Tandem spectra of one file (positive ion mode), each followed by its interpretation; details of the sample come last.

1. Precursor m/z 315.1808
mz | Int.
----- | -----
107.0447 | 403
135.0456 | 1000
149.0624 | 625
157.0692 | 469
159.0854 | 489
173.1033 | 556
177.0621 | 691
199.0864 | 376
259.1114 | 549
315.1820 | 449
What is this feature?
By mass alone: 173.1033 C6H13N4O2+. Retention time: 2.6 min.

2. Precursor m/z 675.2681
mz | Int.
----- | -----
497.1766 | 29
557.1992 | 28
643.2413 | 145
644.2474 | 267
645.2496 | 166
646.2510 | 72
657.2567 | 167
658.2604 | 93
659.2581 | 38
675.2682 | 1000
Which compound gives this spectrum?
Precursor loses H2O to 657.2567, CH4O to 643.2413. Retention time: 2.9 min.

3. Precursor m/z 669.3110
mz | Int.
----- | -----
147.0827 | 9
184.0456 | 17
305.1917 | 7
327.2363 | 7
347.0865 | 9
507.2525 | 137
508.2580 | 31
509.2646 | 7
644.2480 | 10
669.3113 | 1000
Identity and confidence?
Tentative composition C31H50NaO14+. A better scan would help confirm this. Retention time: 3.0 min.

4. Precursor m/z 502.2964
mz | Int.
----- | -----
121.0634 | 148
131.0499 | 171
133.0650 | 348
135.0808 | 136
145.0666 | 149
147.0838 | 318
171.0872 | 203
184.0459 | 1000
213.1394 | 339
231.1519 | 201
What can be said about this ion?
By mass alone: 171.0872 C6H11N4O2+, 135.0808 C9H11O+. Retention time: 3.1 min.

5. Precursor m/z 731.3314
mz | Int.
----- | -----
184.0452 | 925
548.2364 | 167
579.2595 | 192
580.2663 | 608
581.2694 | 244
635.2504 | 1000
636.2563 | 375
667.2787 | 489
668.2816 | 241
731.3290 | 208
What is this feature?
Tentative formulas, best first: C42H48N2NaO8+, score 0.13. Retention time: 3.6 min.

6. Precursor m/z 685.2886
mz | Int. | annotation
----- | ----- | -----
530.1932 | 403 | C29H28N3O7+
531.1965 | 203 | 
580.2656 | 171 | C31H38N3O8+
593.2388 | 221 | C34H33N4O6+ (C3H8O3 lost)
603.2227 | 179 | C35H31N4O6+ (C2H10O3 lost)
617.2407 | 255 | C36H33N4O6+ (CH8O3 lost)
635.2504 | 1000 | C36H35N4O7+ (CH6O2 lost)
636.2548 | 441 | 
653.2640 | 174 | 
685.2889 | 516 | C37H41N4O9+ (precursor)
What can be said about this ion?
Ion C37H41N4O9+, likely [M+H]+ of C37H40N4O9; structure open. Retention time: 3.7 min.

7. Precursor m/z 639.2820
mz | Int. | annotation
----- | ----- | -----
509.2507 | 175 | C28H35N3O6+•
537.2465 | 381 | C29H35N3O7+•
565.2424 | 421 | 
566.2461 | 177 | 
569.2741 | 552 | C33H37N4O5+ (C3H2O2 lost)
570.2766 | 195 | 
597.2707 | 1000 | C34H37N4O6+ (C2H2O lost)
598.2725 | 402 | 
607.2571 | 222 | C35H35N4O6+ (CH4O lost)
639.2847 | 291 | C36H39N4O7+ (precursor)
Annotation?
Ion C36H39N4O7+, likely [M+H]+ of C36H38N4O7; structure open. Likely class: Tetrapyrroles and derivatives. A better scan would help confirm this. Retention time: 3.7 min.
Possible structures for C36H38N4O7 [M+H]+ (probability): C=CC1=C(C)C(C=C2N=C(C3=c4[nH]c(=Cc5[nH]c(C=O)c(C)c5CC)c(C)c4C(=O)C3C(=O)OC)C(CCC(=O)OC)C2C)=NC1=O 14%; C=Cc1c2[nH]c(c1CO)C=C1NC(=C3c4[nH]c(c(C)c4C(=O)C3C(=O)OC)C=c3[nH]c(c(C=O)c3CC)=C2)C(CCC(=O)OC)C1C 5%; C=Cc1c2[nH]c(c1C)C=C1NC(=C3c4[nH]c(c(CO)c4C(=O)C3C(=O)OC)C=c3[nH]c(c(C=O)c3CC)=C2)C(CCC(=O)OC)C1C 3%; none of these 78%

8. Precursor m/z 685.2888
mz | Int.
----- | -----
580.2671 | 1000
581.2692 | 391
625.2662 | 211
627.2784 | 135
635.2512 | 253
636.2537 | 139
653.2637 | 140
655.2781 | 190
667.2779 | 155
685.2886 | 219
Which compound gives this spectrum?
Ion C37H41N4O9+, likely [M+H]+ of C37H40N4O9; structure open. Retention time: 3.7 min.

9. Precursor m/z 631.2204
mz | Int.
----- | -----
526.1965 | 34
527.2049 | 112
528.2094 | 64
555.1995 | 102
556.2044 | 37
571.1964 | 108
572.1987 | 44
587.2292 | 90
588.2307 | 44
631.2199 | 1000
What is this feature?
Ion C36H31N4O7+, likely [M+H]+ of C36H30N4O7; structure open. Retention time: 3.9 min.

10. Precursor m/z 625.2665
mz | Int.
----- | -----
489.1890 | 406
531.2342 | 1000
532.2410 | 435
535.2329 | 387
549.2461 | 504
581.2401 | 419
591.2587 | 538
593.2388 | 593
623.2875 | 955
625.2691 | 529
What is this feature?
Tentative composition C35H37N4O7+. A better scan would help confirm this. Retention time: 3.9 min.

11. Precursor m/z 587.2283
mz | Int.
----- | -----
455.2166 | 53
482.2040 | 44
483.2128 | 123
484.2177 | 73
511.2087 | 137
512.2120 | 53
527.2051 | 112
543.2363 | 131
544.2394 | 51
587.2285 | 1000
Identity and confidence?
Precursor loses CO2 to 543.2363, C2H4O2 to 527.2051. Tentative formulas, best first: C26H39N2O11S+, score 0.30. Retention time: 4.0 min.

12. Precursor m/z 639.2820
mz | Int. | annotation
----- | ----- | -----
477.2240 | 149 | 
536.2396 | 161 | C29H34N3O7+
552.2718 | 202 | 
565.2429 | 414 | C33H33N4O5+ (C3H6O2 lost)
566.2462 | 173 | 
580.2677 | 153 | 
621.2697 | 192 | C36H37N4O6+ (H2O lost)
622.2771 | 235 | C36H38N4O6+•
637.2668 | 316 | 
639.2831 | 1000 | C36H39N4O7+ (precursor)
What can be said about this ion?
Tentative composition C36H39N4O7+. Retention time: 4.0 min.

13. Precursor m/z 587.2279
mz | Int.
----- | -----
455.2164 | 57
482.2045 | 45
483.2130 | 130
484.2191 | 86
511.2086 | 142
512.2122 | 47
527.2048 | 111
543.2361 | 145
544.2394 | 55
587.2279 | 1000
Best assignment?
Precursor loses CO2 to 543.2361, C2H4O2 to 527.2048. Retention time: 4.1 min.

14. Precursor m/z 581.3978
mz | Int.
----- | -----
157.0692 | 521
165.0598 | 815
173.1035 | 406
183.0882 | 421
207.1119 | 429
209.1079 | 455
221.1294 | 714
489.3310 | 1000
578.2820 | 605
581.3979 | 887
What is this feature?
By mass alone: 173.1035 C6H13N4O2+. Retention time: 4.1 min.

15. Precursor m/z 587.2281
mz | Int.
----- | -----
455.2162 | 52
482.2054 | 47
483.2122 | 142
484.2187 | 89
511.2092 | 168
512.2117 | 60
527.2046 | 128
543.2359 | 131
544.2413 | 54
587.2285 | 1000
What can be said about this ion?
Precursor loses CO2 to 543.2359, C2H4O2 to 527.2046. Tentative formulas, best first: C26H39N2O11S+, score 0.33. Retention time: 4.1 min.

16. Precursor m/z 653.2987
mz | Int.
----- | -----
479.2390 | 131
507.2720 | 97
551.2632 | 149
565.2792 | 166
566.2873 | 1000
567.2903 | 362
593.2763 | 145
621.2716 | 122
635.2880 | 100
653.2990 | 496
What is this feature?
Ion C37H41N4O7+, likely [M+H]+ of C37H40N4O7; structure open. Retention time: 4.2 min.

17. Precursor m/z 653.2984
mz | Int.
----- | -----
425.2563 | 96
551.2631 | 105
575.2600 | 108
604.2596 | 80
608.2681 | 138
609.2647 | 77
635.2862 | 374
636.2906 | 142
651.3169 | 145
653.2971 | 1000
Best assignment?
Ion C37H41N4O7+, likely [M+H]+ of C37H40N4O7; structure open. Retention time: 4.3 min.

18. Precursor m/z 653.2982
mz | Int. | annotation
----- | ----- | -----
465.2221 | 131 | C35H29O+
480.2465 | 159 | 
503.2394 | 95 | 
535.2673 | 236 | 
579.2588 | 1000 | C34H35N4O5+ (C3H6O2 lost)
580.2620 | 388 | 
594.2825 | 249 | C35H38N4O5+•
595.2863 | 104 | 
621.2714 | 157 | C36H37N4O6+ (CH4O lost)
653.2985 | 850 | C37H41N4O7+ (precursor)
What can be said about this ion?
Ion C37H41N4O7+, likely [M+H]+ of C37H40N4O7; structure open. Retention time: 4.3 min.
Possible structures for C37H40N4O7 [M+H]+ (probability): C=Cc1c2[nH]c(c1C)C=C1N=C(C(=C(O)C(=O)OC)C3=NC(=CC4=NC(=C2)C(C)=C4CC)C(C)=C3C(=O)OC)C(CCC(=O)OC)C1C 13%; none of these 87%

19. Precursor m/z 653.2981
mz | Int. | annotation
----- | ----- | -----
465.2226 | 144 | C35H29O+
480.2470 | 123 | 
503.2397 | 104 | 
535.2674 | 190 | 
551.2618 | 92 | 
579.2589 | 1000 | C34H35N4O5+ (C3H6O2 lost)
580.2623 | 387 | 
594.2827 | 170 | C35H38N4O5+•
621.2703 | 112 | C36H37N4O6+ (CH4O lost)
653.2984 | 776 | C37H41N4O7+ (precursor)
What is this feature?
Ion C37H41N4O7+, likely [M+H]+ of C37H40N4O7; structure open. Retention time: 4.3 min.
Possible structures for C37H40N4O7 [M+H]+ (probability): C=Cc1c2[nH]c(c1C)C=C1N=C(C(=C(O)C(=O)OC)C3=NC(=CC4=NC(=C2)C(C)=C4CC)C(C)=C3C(=O)OC)C(CCC(=O)OC)C1C 13%; none of these 87%

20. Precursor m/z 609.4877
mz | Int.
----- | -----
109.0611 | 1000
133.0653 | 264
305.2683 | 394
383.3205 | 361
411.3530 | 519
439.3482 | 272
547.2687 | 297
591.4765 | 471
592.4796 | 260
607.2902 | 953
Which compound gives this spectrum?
Precursor loses H2O to 591.4765. Retention time: 4.7 min.

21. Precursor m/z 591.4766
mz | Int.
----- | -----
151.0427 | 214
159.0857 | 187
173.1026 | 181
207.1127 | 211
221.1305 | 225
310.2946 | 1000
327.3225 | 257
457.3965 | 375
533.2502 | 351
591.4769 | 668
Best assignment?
No annotation. Retention time: 4.8 min.

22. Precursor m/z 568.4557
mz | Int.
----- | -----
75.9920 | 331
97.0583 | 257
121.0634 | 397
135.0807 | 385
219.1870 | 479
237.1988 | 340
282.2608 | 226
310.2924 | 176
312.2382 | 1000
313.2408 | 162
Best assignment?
By mass alone: 135.0807 C9H11O+. Retention time: 4.9 min.

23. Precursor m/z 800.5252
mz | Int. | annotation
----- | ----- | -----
146.9480 | 506 | C3O5P+
184.0452 | 1000 | 
311.2436 | 70 | 
595.4708 | 138 | 
617.4553 | 626 | 
618.4549 | 225 | 
619.4608 | 62 | 
741.4509 | 301 | 
742.4528 | 110 | 
800.5273 | 320 | 
What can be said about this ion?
Tentative composition C44H76NNaO8P+. Likely class: Glycerophospholipids. Retention time: 5.0 min.

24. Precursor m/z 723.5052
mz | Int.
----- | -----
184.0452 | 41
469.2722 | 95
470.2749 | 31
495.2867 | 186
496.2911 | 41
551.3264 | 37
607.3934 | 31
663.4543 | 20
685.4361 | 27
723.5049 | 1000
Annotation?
Tentative composition C39H72NaO10+. A better scan would help confirm this. Retention time: 5.1 min.

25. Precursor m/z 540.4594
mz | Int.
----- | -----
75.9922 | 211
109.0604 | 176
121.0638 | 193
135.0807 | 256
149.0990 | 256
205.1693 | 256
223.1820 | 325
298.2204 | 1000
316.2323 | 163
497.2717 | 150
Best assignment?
By mass alone: 135.0807 C9H11O+. Retention time: 5.3 min.

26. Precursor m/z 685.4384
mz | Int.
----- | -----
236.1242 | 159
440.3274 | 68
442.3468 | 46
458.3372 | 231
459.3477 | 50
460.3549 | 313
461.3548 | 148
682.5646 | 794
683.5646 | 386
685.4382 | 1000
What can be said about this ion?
Tentative composition C42H63NaO4P+. Another ion of the same compound would help confirm this. Retention time: 5.9 min.

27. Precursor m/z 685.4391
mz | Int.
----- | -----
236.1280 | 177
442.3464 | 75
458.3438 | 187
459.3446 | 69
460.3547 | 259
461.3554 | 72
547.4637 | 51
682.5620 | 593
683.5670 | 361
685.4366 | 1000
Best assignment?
Tentative composition C42H63NaO4P+. Another ion of the same compound would help confirm this. Retention time: 5.9 min.

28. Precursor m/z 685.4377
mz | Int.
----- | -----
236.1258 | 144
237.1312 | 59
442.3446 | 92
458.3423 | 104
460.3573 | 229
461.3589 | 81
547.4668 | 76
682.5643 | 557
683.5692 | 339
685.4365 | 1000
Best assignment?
Ion formula C42H63NaO4P+; adduct and structure open. Another ion of the same compound would help confirm this. Retention time: 5.9 min.

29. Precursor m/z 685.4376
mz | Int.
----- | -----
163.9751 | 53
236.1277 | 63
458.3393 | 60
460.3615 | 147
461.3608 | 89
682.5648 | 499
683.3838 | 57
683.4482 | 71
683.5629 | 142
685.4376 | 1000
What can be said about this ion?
Ion formula C42H63NaO4P+; adduct and structure open. Another ion of the same compound would help confirm this. Retention time: 6.0 min.

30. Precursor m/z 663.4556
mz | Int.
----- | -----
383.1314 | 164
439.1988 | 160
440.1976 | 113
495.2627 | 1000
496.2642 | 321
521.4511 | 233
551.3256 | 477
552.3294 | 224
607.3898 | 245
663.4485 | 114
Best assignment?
Ion formula C42H64O4P+; adduct and structure open. A better scan would help confirm this. Retention time: 6.1 min.

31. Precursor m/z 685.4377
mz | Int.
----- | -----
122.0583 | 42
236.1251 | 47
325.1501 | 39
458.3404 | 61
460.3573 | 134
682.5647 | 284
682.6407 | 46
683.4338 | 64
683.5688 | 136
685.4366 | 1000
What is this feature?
Ion formula C42H63NaO4P+; adduct and structure open. Another ion of the same compound would help confirm this. Retention time: 6.1 min.

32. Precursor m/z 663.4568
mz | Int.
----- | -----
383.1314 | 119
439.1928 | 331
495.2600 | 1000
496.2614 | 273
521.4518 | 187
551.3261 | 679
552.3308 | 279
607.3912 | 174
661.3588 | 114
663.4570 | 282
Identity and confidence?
Ion formula C42H64O4P+; adduct and structure open. A better scan would help confirm this. Some main peaks are unassigned, so the spectrum may be mixed. Retention time: 6.1 min.

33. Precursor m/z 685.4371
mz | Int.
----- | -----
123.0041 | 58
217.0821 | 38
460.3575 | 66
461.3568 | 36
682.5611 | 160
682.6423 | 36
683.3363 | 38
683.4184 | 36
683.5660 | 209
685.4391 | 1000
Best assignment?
Tentative composition C42H63NaO4P+. Another ion of the same compound would help confirm this. Retention time: 6.1 min.

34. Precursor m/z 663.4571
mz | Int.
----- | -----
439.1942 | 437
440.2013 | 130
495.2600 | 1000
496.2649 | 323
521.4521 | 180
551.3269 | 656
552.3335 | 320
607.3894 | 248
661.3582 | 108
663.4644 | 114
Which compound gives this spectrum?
Ion formula C42H64O4P+; adduct and structure open. A better scan would help confirm this. Some main peaks are unassigned, so the spectrum may be mixed. Retention time: 6.1 min.

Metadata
Species: Pseudo-nitzschia multistriata
Mass spectrometer: impact HD
Preparation in this study: Cells dried and extracted with methanol; supernatants extracted by C18 solid phase extraction and eluted with methanol. UPLC Kinetex C18 column, Bruker Maxis Impact Q-TOF, ESI positive mode.
Sample: material: cells (endometabolome)
Data set: Pseudo-nitzschia multistriata
Keywords: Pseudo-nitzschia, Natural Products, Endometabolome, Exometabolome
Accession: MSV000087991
